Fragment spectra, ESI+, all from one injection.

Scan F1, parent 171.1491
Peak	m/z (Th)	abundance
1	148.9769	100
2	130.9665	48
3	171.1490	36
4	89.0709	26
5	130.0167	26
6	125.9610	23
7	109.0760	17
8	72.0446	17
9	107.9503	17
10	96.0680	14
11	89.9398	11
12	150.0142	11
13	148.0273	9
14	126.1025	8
Ion formula probably C9H19N2O+. Much of the strong signal is not assigned to this ion. RT 13 s.

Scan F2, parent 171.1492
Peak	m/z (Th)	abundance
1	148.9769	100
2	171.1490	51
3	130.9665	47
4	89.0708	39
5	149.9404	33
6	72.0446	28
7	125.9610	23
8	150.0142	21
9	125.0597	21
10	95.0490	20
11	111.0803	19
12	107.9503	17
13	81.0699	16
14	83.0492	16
The ion is C9H19N2O+. This scan alone may not settle the call. Much of the strong signal is not assigned to this ion. RT 32 s.

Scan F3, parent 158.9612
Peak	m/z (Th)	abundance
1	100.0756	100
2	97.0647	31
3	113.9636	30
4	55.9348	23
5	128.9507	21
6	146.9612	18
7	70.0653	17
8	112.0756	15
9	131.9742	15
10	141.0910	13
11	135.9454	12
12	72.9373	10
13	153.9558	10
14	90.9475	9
Likely inorganic or metal-containing ion. Confidence 0.80. RT 32 s.

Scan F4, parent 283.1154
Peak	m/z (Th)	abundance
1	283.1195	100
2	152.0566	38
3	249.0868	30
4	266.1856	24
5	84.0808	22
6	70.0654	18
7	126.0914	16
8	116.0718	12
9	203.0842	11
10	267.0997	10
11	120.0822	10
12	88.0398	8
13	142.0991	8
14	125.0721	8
Fragments with one fitting formula: 125.0721 C6H9N2O+, 116.0718 C5H10NO2+, 88.0398 C3H6NO2+, 84.0808 C5H10N+, 70.0654 C4H8N+. Often a marker: 84.0808 (lysine or pipecolate immonium), 70.0654 (proline immonium); isomers are possible. RT 33 s.

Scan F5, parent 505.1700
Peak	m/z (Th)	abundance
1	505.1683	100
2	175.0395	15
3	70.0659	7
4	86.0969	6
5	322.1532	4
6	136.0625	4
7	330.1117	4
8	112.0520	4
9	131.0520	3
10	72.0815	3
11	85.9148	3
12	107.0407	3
Fragments with one fitting formula: 86.0969 C5H12N+, 72.0815 C4H10N+, 70.0659 C4H8N+. Often a marker: 86.0969 (leucine or isoleucine immonium), 70.0659 (proline immonium); isomers are possible. RT 35 s.

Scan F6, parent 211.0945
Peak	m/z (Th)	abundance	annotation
1	167.0702	100	C9H11O3+ loss of C2H4O
2	211.0972	48	C11H15O4+ precursor
3	73.0286	21	C3H5O2+
4	147.0288	19
5	151.0390	17	C8H7O3+ loss of C3H8O
6	149.0616	17
7	125.0597	16	C7H9O2+ loss of C4H6O2
8	73.0650	13	C4H9O+
9	168.0740	12
10	181.0885	9
11	165.0548	8	C9H9O3+ loss of C2H6O
12	151.0756	8	C9H11O2+ loss of C2H4O2
13	193.9300	8
14	188.9231	8
Ion formula probably C11H15O4+. Confidence 0.55. RT 38 s.

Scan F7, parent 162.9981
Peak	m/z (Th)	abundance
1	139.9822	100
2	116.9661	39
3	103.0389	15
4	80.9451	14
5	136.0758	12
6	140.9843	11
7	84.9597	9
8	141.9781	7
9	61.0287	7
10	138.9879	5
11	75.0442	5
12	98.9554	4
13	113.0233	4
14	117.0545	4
Likely inorganic or metal-containing ion. Confidence 0.80. RT 39 s.

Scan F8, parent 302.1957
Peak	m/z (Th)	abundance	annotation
1	137.0598	100	C8H9O2+
2	102.0913	37
3	302.1953	21	C15H28NO5+ precursor
4	123.1183	10
5	138.0650	7
6	253.0933	5
7	84.0807	4
8	72.0816	4
9	159.1147	4
10	86.0972	3
11	62.0609	3
12	175.1211	3
13	85.0294	2
14	81.0705	2
Ion formula probably C15H28NO5+. Confidence 0.54. RT 40 s.

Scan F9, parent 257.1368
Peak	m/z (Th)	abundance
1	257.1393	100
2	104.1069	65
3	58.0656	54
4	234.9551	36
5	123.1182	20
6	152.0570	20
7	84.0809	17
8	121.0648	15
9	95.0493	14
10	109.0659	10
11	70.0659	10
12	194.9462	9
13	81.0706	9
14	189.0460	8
Fragments with one fitting formula: 104.1069 C5H14NO+, 84.0809 C5H10N+, 81.0706 C6H9+, 70.0659 C4H8N+, 58.0656 C3H8N+. Often a marker: 104.1069 (choline), 84.0809 (lysine or pipecolate immonium); isomers are possible. RT 41 s.

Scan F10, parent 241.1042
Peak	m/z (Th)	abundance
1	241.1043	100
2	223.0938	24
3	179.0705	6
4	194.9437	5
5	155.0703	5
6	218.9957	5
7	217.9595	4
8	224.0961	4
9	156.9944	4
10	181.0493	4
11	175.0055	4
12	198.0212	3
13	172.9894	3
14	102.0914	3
Ion formula probably C10H18NaO5+. RT 42 s.

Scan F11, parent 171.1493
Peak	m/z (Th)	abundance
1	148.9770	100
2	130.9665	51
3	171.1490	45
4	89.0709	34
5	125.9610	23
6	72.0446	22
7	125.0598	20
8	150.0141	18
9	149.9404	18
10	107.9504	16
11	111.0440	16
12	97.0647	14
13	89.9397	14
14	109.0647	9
The ion is C9H19N2O+. This scan alone may not settle the call. Much of the strong signal is not assigned to this ion. RT 44 s.

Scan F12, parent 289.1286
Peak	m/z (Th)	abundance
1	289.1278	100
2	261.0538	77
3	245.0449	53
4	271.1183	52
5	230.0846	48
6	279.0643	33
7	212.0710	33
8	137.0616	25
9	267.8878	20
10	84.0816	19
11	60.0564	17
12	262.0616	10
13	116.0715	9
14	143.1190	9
Losses from the precursor: H2O to 271.1183. Fragments with one fitting formula: 143.1190 C7H15N2O+, 116.0715 C5H10NO2+, 84.0816 C5H10N+. Often a marker: 84.0816 (lysine or pipecolate immonium); isomers are possible. RT 44 s.

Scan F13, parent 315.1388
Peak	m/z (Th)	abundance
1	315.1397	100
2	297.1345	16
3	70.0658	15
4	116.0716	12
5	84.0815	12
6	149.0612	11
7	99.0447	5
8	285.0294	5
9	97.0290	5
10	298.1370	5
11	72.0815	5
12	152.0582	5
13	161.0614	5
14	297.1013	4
Fragments with one fitting formula: 116.0716 C5H10NO2+, 84.0815 C5H10N+, 72.0815 C4H10N+, 70.0658 C4H8N+. Often a marker: 84.0815 (lysine or pipecolate immonium), 70.0658 (proline immonium); isomers are possible. RT 44 s.

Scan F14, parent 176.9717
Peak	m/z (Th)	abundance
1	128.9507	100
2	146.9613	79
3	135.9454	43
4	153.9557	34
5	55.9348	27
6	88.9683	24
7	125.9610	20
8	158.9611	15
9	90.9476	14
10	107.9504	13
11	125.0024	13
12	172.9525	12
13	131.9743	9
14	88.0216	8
Likely inorganic or metal-containing ion. Confidence 0.80. RT 45 s.

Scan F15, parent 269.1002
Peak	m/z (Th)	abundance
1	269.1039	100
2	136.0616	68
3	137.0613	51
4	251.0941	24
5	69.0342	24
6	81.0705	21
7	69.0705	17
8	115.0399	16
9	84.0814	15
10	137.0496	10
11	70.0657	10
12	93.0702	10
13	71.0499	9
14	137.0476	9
Fragments with one fitting formula: 93.0702 C7H9+, 84.0814 C5H10N+, 81.0705 C6H9+, 71.0499 C4H7O+, 70.0657 C4H8N+, 69.0705 C5H9+, 69.0342 C4H5O+. Often a marker: 84.0814 (lysine or pipecolate immonium); isomers are possible. RT 46 s.

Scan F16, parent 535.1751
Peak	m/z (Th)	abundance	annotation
1	535.1795	100	C24H32NaO12+ precursor
2	188.0706	48
3	175.0368	28	C8H8NaO3+
4	205.0972	18
5	373.1328	10	C13H25O12+
6	137.0608	9	C8H9O2+
7	146.0613	5
8	189.0753	5
9	299.0651	3
10	234.8000	3
11	488.9383	3
12	185.0423	2	C6H10NaO5+
13	90.9056	2
14	176.0420	2
Likely formula C24H32O12 ([M+Na]+, ion C24H32NaO12+). This scan alone may not settle the call. Confidence 0.71. RT 46 s.

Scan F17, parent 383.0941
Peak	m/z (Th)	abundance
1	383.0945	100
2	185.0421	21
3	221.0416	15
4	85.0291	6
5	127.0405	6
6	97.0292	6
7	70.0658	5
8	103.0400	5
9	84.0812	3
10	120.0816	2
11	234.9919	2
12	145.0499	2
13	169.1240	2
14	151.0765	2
Losses from the precursor: C6H10O5 to 221.0416. Fragments with one fitting formula: 151.0765 C9H11O2+, 120.0816 C8H10N+, 97.0292 C5H5O2+, 85.0291 C4H5O2+, 84.0812 C5H10N+, 70.0658 C4H8N+. Often a marker: 70.0658 (proline immonium); isomers are possible. RT 47 s.

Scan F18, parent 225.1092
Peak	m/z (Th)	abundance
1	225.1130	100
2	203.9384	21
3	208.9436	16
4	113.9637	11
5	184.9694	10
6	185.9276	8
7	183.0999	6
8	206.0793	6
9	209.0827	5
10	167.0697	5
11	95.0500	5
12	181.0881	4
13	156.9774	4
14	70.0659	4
Losses from the precursor: C2H2O to 183.0999. RT 48 s.

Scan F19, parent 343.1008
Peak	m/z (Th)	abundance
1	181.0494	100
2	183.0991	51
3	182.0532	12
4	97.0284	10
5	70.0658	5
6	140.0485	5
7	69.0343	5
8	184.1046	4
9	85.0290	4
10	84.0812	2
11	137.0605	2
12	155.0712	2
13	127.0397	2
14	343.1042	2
Losses from the precursor: C6H10O5 to 181.0494. Fragments with one fitting formula: 70.0658 C4H8N+. RT 49 s.

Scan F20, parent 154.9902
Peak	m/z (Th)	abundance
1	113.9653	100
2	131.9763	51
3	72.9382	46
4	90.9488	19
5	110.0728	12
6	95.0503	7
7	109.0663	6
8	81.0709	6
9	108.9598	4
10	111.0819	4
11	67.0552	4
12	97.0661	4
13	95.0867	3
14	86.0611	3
Likely inorganic or metal-containing ion. Confidence 0.80. RT 51 s.

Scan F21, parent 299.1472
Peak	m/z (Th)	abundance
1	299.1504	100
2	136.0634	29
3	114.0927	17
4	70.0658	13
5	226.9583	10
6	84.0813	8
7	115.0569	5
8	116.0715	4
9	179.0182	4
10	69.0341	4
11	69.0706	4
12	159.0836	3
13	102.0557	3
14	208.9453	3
Fragments with one fitting formula: 116.0715 C5H10NO2+, 102.0557 C4H8NO2+, 84.0813 C5H10N+, 70.0658 C4H8N+, 69.0706 C5H9+. Often a marker: 84.0813 (lysine or pipecolate immonium), 70.0658 (proline immonium); isomers are possible. RT 53 s.

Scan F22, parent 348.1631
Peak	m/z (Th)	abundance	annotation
1	151.0753	100	C9H11O2+
2	85.0284	14	C4H5O2+
3	152.0787	13
4	169.0881	6
5	70.0657	4
6	127.0401	4	C6H7O3+
7	145.0510	2
8	151.0408	2
9	86.0971	2
Likely COc1cc(CCO)ccc1OC1OC(CO)C(O)C(O)C1O or a close isomer (C15H22O8, [M+NH4]+). Likely class: Organooxygen compounds. This scan alone may not settle the call. Confidence 0.72. RT 54 s.
Candidates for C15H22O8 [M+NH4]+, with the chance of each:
  COc1cc(CCO)ccc1OC1OC(CO)C(O)C(O)C1O 0.10
  COc1cc(CCOC2OC(CO)C(O)C(O)C2O)ccc1O 0.06
  not listed 0.84

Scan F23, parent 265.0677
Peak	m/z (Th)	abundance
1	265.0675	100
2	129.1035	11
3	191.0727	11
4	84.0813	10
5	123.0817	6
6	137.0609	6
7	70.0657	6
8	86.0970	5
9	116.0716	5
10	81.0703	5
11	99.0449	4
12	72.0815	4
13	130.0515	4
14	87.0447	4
Candidate ion formulas, none certain: C9H17N2O3S2+ 0.32. Fragments with one fitting formula: 137.0609 C8H9O2+, 99.0449 C5H7O2+, 87.0447 C4H7O2+, 81.0703 C6H9+. RT 56 s.

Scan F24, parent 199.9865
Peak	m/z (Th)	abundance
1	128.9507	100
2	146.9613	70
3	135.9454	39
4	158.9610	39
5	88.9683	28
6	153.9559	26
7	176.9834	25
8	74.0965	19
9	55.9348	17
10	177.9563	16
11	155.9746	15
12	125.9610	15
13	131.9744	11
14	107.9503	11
Likely inorganic or metal-containing ion. Confidence 0.80. RT 56 s.

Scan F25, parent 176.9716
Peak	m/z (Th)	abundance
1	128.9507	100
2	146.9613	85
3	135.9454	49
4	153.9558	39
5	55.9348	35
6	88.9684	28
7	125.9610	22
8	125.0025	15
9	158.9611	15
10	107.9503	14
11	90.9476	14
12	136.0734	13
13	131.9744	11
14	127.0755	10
Likely inorganic or metal-containing ion. Confidence 0.80. RT 56 s.

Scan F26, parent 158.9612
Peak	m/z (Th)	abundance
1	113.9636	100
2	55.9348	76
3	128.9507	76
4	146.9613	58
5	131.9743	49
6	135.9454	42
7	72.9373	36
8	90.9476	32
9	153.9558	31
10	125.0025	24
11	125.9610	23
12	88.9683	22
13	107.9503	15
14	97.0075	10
Likely inorganic or metal-containing ion. Confidence 0.80. RT 59 s.

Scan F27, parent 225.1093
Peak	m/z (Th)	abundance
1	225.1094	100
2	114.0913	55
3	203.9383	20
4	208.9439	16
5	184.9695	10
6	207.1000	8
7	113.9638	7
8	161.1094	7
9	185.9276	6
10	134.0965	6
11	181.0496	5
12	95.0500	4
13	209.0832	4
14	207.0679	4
Ion formula probably C10H18NaO4+. This scan alone may not settle the call. RT 59 s.

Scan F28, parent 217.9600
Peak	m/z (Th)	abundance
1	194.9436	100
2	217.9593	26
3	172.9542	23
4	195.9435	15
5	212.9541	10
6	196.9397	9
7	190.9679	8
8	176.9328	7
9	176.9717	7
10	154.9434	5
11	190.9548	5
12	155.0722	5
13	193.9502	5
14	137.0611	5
Likely inorganic or metal-containing ion. Confidence 0.80. RT 59 s.

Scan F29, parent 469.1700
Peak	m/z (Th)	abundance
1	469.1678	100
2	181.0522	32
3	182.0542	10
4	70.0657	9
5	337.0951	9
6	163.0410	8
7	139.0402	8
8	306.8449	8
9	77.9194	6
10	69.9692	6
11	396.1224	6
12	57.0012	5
Candidate ion formulas, none certain: C25H24F3N4S+ 0.17. Fragments with one fitting formula: 70.0657 C4H8N+. Often a marker: 70.0657 (proline immonium); isomers are possible. RT 60 s.

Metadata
Source: Homo sapiens
Acquired on: Q Exactive
Study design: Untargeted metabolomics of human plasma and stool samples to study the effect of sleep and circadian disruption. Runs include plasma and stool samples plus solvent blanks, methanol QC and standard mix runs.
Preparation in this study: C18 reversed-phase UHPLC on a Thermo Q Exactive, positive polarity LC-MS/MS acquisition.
Method: C18 RP-UHPLC, positive mode, Q Exactive
Material: feces
Project: ONR HumanStudy
MassIVE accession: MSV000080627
